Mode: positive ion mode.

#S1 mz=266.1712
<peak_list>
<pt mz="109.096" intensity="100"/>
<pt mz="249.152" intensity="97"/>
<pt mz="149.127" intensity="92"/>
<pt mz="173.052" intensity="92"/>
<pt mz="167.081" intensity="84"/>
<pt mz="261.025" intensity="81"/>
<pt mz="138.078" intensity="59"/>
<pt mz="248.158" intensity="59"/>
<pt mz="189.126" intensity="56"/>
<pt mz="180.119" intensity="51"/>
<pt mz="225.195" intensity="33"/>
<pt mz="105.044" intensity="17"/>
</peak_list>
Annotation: The ion is C13H25NNaO3+. This ion alone may not settle the call. Retention time: 245 s.

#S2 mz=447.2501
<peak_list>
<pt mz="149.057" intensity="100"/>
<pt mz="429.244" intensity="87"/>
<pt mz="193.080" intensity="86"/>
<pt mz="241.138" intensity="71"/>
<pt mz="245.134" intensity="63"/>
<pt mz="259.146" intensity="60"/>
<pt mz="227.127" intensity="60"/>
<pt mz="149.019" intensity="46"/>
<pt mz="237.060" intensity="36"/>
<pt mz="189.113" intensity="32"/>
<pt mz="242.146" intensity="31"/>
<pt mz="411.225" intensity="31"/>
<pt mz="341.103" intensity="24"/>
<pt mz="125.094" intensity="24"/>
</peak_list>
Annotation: Mass differences fit H2O to 429.244. No confident formula. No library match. Retention time: 275 s.

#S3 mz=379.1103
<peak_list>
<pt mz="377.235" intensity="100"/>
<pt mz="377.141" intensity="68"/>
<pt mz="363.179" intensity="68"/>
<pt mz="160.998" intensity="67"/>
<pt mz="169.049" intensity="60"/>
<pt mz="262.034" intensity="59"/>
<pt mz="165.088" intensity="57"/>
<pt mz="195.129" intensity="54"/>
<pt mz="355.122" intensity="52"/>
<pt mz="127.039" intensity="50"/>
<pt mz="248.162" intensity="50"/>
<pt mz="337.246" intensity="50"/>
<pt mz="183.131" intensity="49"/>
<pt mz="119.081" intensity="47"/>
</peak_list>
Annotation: Ion formula probably C20H20NaO6+. This ion alone may not settle the call. Some main peaks are unassigned, so the spectrum may be mixed. Retention time: 308 s.

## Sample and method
Organism: Homo sapiens
Acquired on: maXis
Preparation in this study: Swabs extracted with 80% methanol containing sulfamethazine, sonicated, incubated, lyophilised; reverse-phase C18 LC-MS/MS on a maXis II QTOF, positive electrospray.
Sample: treatment: decomposition of donor body outdoors; extract: 80% methanol; clinical group: deceased; material: skin swab; method: reverse phase C18, positive ESI, maXis II
Title: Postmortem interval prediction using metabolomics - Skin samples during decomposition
